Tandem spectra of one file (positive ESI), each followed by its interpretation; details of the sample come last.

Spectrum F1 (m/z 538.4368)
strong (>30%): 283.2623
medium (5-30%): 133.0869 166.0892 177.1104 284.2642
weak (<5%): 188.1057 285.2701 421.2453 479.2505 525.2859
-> Ion formula probably C29H61O8+. The selected precursor is its M+1 isotope peak. (p = 0.59). Retention time: 9.9 min.

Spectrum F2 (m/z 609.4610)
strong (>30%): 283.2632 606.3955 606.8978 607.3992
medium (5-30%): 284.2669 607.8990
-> Ion formula probably C32H65O10+. This ion alone may not settle the call. Some main peaks are unassigned, so the spectrum may be mixed. Retention time: 9.8 min.

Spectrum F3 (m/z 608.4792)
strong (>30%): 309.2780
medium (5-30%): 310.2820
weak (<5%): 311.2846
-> Ion formula probably C32H66NO9+. This scan alone may not settle the call. (p = 0.58). Retention time: 10.0 min.
Peaks: 309.2780: C20H37O2+

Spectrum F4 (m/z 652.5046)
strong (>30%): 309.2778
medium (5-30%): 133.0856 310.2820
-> [M+NH4]+ of C34H66O10; a weak lead is CCCCCCCCC=CCCCCCCCC(=O)OCCOCCOCCOCCOCCOCCOCCOCCO or something close to it. (p = 0.60). Retention time: 10.0 min.
Ranked candidates for C34H66O10 [M+NH4]+: 60% CCCCCCCCC=CCCCCCCCC(=O)OCCOCCOCCOCCOCCOCCOCCOCCO | 40% none of these
Peaks: 309.2778: C20H37O2+

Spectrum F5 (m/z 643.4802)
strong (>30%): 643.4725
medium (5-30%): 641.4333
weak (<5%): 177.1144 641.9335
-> Ion formula probably C34H68NaO9+. This ion alone may not settle the call. Retention time: 10.4 min.

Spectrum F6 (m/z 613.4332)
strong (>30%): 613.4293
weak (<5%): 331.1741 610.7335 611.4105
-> Ion formula probably C32H62NaO9+. This ion alone may not settle the call. Retention time: 10.0 min.

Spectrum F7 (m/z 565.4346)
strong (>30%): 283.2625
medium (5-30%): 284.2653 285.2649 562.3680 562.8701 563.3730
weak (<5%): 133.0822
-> Ion formula probably C30H61O9+. This ion alone may not settle the call. (p = 0.79). Retention time: 9.8 min.
Peaks: 283.2625: C18H35O2+

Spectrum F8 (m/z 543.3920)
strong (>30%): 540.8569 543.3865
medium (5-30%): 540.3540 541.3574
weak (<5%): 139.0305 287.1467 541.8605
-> Ion formula probably C28H56NaO8+. This ion alone may not settle the call. Retention time: 9.9 min.

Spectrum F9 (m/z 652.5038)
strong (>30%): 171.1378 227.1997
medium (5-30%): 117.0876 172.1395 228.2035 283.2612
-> [M+NH4]+ of C34H66O10; a weak lead is CCCCCCCCCCCC(=O)OCCOCCOCCOCCOCCOCCOCCOC(=O)CCCCCCC or something close to it. (p = 0.68). Retention time: 10.7 min.
Ranked candidates for C34H66O10 [M+NH4]+: 68% CCCCCCCCCCCC(=O)OCCOCCOCCOCCOCCOCCOCCOC(=O)CCCCCCC | 32% none of these
Peaks: 171.1378: C10H19O2+ | 227.1997: C14H27O2+ | 283.2612: C18H35O2+

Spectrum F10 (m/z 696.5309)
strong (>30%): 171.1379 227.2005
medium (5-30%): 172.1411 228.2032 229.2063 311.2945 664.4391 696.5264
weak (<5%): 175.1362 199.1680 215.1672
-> [M+NH4]+ of C36H70O11; a weak lead is CCCCCCCCCCCC(=O)OCCOCCOCCOCCOCCOCCOCCOCCOC(=O)CCCCCCC or something close to it. Class: Fatty Acyls. (p = 0.57). Retention time: 10.6 min.
Ranked candidates for C36H70O11 [M+NH4]+: 57% CCCCCCCCCCCC(=O)OCCOCCOCCOCCOCCOCCOCCOCCOC(=O)CCCCCCC | 13% CCCCCCCCCCCC(=O)OCCOCCOCCOCCOCCOCCOCCOCCOC(=O)C(CC)CCCC | 30% none of these
Peaks: 171.1379: C10H19O2+ | 199.1680: C12H23O2+ | 227.2005: C14H27O2+ | 311.2945: C20H39O2+ | 696.5264: C36H74NO11+ precursor

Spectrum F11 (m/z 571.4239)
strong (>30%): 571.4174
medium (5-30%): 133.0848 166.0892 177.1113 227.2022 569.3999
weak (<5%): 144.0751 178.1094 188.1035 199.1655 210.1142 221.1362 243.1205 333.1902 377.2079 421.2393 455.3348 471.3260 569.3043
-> [M+Na]+ of C30H60O8; a weak lead is CCCCCCCCCCCCCCCCCC(=O)OCCOCCOCCOCCOCCOCCO or something close to it. This ion alone may not settle the call. (p = 0.52). Retention time: 10.7 min.
Peaks: 227.2022: C14H27O2+ | 455.3348: C24H48NaO6+ | 471.3260: C24H48NaO7+ | 571.4174: C30H60NaO8+ precursor

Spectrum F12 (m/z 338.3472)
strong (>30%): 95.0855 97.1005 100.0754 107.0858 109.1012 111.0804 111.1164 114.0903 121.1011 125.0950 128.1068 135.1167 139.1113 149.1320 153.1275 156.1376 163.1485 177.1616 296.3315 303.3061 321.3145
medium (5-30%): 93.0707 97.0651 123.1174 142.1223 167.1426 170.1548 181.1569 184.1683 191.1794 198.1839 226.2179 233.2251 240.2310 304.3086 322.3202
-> Fragments with one fitting formula: 123.1174 C9H15+, 111.1164 C8H15+, 97.1005 C7H13+, 93.0707 C7H9+. Retention time: 11.1 min.

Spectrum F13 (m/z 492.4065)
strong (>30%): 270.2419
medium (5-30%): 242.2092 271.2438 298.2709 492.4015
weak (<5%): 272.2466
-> [M+Na]+ of C28H55NO4; a weak lead is 2-[dodecanoyl(2-hydroxyethyl)amino]ethyl dodecanoate, CCCCCCCCCCCC(=O)OCCN(CCO)C(=O)CCCCCCCCCCC or something close to it. (p = 0.53). Retention time: 11.3 min.
Ranked candidates for C28H55NO4 [M+Na]+: 53% 2-[dodecanoyl(2-hydroxyethyl)amino]ethyl dodecanoate, CCCCCCCCCCCC(=O)OCCN(CCO)C(=O)CCCCCCCCCCC | 47% none of these
Peaks: 242.2092: C14H28NO2+ | 270.2419: C16H32NO2+ | 298.2709: C18H36NO2+ | 492.4015: C28H55NNaO4+ precursor

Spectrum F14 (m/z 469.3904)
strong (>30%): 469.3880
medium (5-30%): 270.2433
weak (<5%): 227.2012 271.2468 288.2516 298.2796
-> Ion formula probably C26H54NaO5+. This ion alone may not settle the call. Retention time: 11.3 min.

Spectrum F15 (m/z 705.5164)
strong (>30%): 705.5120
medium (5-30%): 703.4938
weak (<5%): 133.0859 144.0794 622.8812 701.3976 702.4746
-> Ion formula probably C36H74NaO11+. This ion alone may not settle the call. Retention time: 10.2 min.

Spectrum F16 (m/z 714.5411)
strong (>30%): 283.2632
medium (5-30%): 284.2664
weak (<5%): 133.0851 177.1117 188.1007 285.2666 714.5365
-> Likely CCCCCCCCCCCCCCCC(=O)OCCOCCOCCOCCOCCOCCOCCOCCOCCOCCO or a close isomer (C36H72O12, [M+NH4]+). (p = 0.72). Retention time: 9.7 min.
Ranked candidates for C36H72O12 [M+NH4]+: 72% CCCCCCCCCCCCCCCC(=O)OCCOCCOCCOCCOCCOCCOCCOCCOCCOCCO | 28% none of these
Peaks: 283.2632: C18H35O2+ | 714.5365: C36H76NO12+ precursor

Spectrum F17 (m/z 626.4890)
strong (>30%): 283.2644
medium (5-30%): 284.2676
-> Likely CCCCCCCCCCCCCCCC(=O)OCCOCCOCCOCCOCCOCCOCCOCCO or a close isomer (C32H64O10, [M+NH4]+). Class: Fatty Acyls. (p = 0.79). Retention time: 9.8 min.
Ranked candidates for C32H64O10 [M+NH4]+: 79% CCCCCCCCCCCCCCCC(=O)OCCOCCOCCOCCOCCOCCOCCOCCO | 21% none of these
Peaks: 283.2644: C18H35O2+

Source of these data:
Source given for the study: Homo sapiens
Instrument: maXis
Health: no asthma
Material: child mattress dust
Study: Mattress Dust
Accession: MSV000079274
